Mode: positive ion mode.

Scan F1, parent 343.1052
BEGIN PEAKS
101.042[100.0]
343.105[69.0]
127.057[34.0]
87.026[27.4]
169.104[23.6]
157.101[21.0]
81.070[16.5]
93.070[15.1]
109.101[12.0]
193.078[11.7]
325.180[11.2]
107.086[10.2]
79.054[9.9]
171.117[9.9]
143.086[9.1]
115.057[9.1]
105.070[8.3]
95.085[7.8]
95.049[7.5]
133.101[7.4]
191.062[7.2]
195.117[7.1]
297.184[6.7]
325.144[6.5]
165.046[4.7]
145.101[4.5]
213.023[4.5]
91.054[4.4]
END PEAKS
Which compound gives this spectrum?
Fragments with one fitting formula: 157.101 C12H13+, 143.086 C11H11+, 109.101 C8H13+, 107.086 C8H11+, 105.070 C8H9+, 93.070 C7H9+, 81.070 C6H9+, 79.054 C6H7+. Tentative formulas, best first: C12H23O9S+ (score 0.11, explains 84%). Eluted at 8.5 min.

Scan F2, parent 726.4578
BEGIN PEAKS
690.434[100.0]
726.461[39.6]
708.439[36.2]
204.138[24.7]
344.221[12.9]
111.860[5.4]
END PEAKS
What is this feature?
Tentative composition C42H64NO9+. Eluted at 8.5 min.

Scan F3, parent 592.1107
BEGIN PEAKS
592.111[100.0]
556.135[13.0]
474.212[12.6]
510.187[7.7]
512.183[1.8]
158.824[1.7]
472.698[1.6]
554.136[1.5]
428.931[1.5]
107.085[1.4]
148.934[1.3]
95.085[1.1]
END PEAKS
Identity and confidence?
Fragments with one fitting formula: 107.085 C8H11+, 95.085 C7H11+. Eluted at 8.6 min.

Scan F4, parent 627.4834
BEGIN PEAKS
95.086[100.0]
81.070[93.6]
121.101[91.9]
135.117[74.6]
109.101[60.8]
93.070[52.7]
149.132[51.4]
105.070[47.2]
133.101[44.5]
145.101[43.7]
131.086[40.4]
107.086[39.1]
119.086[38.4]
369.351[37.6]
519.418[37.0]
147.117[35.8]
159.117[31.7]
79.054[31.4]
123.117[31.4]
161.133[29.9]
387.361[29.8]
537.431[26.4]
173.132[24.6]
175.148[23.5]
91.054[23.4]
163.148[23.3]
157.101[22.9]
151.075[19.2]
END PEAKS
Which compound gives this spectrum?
Main product ions: 149.132 C11H17+, 135.117 C10H15+, 109.101 C8H13+, 95.086 C7H11+, 93.070 C7H9+, 81.070 C6H9+. Likely formula C36H66O8 ([M+H]+, ion C36H67O8+). Eluted at 8.6 min.

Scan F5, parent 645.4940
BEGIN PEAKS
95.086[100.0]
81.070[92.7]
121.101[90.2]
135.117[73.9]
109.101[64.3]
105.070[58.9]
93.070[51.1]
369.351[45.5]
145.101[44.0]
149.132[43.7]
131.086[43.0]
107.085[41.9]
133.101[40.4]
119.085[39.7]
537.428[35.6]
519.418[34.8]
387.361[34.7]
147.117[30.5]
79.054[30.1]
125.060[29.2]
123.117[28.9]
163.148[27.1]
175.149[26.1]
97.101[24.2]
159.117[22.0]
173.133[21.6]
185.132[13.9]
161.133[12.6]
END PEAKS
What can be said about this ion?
Tentative composition C36H69O9+. This ion alone may not settle the call. Eluted at 8.6 min.

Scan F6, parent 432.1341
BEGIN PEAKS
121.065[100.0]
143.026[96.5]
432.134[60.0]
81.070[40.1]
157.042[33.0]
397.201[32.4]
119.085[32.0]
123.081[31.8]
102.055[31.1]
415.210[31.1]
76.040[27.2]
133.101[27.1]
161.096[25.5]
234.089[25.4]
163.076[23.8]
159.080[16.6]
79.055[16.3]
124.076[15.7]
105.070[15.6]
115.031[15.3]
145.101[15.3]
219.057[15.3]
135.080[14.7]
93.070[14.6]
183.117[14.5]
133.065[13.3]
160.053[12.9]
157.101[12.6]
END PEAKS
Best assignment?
Fragments with one fitting formula: 124.076 C7H10NO+, 123.081 C8H11O+, 121.065 C8H9O+, 119.085 C9H11+, 102.055 C4H8NO2+, 81.070 C6H9+, 79.055 C6H7+, 76.040 C2H6NO2+. Eluted at 8.7 min.

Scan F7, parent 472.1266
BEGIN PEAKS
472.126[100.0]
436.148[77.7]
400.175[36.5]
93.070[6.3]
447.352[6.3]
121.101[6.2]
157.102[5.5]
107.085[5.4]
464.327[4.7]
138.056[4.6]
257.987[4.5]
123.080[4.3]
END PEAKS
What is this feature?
Fragments with one fitting formula: 157.102 C12H13+, 123.080 C8H11O+, 107.085 C8H11+, 93.070 C7H9+. Eluted at 8.7 min.

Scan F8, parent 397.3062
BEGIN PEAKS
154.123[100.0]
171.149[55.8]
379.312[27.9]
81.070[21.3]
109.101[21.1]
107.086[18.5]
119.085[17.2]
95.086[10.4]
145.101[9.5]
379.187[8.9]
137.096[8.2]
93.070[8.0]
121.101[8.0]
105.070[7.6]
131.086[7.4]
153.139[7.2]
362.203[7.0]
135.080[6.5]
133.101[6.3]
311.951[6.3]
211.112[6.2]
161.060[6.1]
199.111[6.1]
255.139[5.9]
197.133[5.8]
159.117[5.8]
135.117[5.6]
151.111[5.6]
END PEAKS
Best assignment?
Fragments: 171.149 C9H19N2O+, 154.123 C9H16NO+. Tentative composition C22H41N2O4+. Eluted at 8.7 min.

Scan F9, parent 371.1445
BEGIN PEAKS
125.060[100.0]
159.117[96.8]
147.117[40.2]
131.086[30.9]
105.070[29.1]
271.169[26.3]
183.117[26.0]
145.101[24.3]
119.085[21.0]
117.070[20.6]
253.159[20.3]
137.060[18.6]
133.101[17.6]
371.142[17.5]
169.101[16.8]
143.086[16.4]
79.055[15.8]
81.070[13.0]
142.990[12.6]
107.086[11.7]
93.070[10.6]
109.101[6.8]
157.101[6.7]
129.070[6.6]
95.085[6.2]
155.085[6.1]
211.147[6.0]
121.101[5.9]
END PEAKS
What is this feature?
Fragments with one fitting formula: 159.117 C12H15+, 147.117 C11H15+, 137.060 C8H9O2+, 131.086 C10H11+, 125.060 C7H9O2+, 119.085 C9H11+, 117.070 C9H9+, 105.070 C8H9+. Tentative formulas, best first: C16H23N2O8+ (score 0.36, explains 87%). Eluted at 8.7 min.

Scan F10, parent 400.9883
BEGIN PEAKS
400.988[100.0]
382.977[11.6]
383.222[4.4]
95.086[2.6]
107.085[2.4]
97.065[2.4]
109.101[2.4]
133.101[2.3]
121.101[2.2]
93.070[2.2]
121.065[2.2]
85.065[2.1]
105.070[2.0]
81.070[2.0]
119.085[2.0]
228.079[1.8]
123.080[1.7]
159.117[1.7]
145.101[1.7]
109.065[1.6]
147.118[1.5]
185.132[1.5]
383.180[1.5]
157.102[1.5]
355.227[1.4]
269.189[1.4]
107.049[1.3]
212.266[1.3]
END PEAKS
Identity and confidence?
Precursor loses H2O to 382.977. Fragments with one fitting formula: 121.065 C8H9O+, 109.101 C8H13+, 107.085 C8H11+, 105.070 C8H9+, 97.065 C6H9O+, 95.086 C7H11+, 93.070 C7H9+, 85.065 C5H9O+. Eluted at 8.7 min.

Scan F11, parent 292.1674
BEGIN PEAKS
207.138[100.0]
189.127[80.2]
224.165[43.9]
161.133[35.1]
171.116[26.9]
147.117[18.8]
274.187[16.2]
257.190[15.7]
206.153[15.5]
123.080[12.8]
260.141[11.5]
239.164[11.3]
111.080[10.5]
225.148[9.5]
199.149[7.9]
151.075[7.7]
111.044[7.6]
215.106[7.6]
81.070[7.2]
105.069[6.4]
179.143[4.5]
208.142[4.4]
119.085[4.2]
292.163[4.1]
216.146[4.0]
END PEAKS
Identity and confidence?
Precursor loses CH4O to 260.141. Tentative composition C15H27KNO2+. This ion alone may not settle the call. Eluted at 8.8 min.

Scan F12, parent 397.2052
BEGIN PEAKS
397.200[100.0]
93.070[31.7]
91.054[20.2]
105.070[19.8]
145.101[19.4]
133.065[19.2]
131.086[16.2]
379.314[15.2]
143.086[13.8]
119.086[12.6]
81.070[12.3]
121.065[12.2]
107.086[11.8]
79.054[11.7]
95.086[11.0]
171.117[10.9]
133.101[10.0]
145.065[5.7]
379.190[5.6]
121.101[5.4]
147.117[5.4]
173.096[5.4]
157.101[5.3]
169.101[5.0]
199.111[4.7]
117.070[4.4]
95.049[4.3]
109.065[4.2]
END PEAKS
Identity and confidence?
Fragments with one fitting formula: 143.086 C11H11+, 131.086 C10H11+, 121.065 C8H9O+, 119.086 C9H11+, 105.070 C8H9+, 93.070 C7H9+, 91.054 C7H7+, 81.070 C6H9+. Often a marker: 91.054 (benzyl or tropylium); isomers are possible. Tentative formulas, best first: C21H33O5S+ (score 0.29, explains 91%). Eluted at 9.0 min.

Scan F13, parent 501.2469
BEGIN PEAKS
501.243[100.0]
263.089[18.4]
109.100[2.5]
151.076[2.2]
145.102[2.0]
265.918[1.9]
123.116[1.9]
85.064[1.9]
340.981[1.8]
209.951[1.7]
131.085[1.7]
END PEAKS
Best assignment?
Fragments with one fitting formula: 151.076 C9H11O2+, 85.064 C5H9O+. Eluted at 9.0 min.

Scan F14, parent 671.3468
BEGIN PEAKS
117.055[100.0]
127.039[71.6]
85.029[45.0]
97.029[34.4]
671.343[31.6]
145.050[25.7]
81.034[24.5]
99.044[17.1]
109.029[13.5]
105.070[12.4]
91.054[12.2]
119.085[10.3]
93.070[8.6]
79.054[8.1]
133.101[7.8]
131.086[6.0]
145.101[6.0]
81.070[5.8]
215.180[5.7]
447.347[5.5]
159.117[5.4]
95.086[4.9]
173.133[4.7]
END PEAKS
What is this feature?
Fragments with one fitting formula: 145.050 C6H9O4+, 127.039 C6H7O3+, 117.055 C5H9O3+, 109.029 C6H5O2+, 99.044 C5H7O2+, 97.029 C5H5O2+, 85.029 C4H5O2+, 81.034 C5H5O+. Eluted at 9.0 min.

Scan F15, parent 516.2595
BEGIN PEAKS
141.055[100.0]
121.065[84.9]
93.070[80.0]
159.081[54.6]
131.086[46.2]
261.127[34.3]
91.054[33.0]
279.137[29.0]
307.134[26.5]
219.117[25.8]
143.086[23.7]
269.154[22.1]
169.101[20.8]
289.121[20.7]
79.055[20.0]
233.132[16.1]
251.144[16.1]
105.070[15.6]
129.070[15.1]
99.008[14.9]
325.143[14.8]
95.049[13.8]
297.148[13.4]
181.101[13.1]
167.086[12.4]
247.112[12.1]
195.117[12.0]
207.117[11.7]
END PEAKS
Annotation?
Fragment formulas: 141.055 C7H9O3+, 121.065 C8H9O+, 93.070 C7H9+. Tentative composition C28H38NO8+. Eluted at 9.0 min.

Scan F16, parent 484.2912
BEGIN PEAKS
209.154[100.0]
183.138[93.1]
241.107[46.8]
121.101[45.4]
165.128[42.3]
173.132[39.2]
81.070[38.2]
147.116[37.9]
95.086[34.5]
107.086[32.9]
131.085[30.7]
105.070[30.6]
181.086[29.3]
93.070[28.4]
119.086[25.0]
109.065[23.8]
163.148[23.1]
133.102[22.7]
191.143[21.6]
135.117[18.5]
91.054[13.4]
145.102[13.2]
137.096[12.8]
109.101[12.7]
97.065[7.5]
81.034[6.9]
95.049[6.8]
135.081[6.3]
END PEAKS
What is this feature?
Tentative composition C25H42NO8+. Eluted at 9.0 min.

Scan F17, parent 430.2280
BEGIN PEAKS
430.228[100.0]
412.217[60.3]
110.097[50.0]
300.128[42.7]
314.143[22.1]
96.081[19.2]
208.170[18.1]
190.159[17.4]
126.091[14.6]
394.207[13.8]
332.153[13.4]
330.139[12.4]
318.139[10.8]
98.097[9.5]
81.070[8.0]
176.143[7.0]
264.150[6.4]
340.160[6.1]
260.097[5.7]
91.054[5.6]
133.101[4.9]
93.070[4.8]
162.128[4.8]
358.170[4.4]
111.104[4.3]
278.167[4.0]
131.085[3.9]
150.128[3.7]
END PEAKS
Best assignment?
Precursor loses H2O to 412.217, 2 H2O to 394.207. Fragments with one fitting formula: 162.128 C11H16N+, 126.091 C7H12NO+, 110.097 C7H12N+, 98.097 C6H12N+, 96.081 C6H10N+, 93.070 C7H9+, 91.054 C7H7+, 81.070 C6H9+. Eluted at 9.1 min.

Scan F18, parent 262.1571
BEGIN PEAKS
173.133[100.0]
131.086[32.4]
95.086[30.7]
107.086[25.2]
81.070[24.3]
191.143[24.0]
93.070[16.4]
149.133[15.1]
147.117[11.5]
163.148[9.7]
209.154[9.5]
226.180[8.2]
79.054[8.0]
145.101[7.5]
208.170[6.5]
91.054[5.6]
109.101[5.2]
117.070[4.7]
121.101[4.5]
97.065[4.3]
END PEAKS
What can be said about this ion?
Fragments with one fitting formula: 173.133 C13H17+, 149.133 C11H17+, 147.117 C11H15+, 131.086 C10H11+, 107.086 C8H11+, 95.086 C7H11+, 93.070 C7H9+, 81.070 C6H9+. Eluted at 9.1 min.

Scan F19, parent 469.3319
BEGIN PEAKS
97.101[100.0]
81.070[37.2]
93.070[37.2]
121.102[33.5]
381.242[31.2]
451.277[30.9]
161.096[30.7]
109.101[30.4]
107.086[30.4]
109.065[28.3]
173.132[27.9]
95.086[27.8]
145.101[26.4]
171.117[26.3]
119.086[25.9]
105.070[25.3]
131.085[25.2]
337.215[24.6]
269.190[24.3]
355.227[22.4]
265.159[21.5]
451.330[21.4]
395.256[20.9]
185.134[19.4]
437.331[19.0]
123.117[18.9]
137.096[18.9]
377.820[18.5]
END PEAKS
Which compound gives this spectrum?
Assigned ions: 381.242 C25H33O3+, 97.101 C7H13+, 93.070 C7H9+, 81.070 C6H9+. Tentative composition C30H45O4+. Eluted at 9.2 min.

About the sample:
Source given for the study: environmental samples
Acquired on: Q Exactive
Material: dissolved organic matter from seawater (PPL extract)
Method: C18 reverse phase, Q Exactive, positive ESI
Extract: solid phase extraction (PPL), methanol
Title: Lab ETNP 2017 and 2018
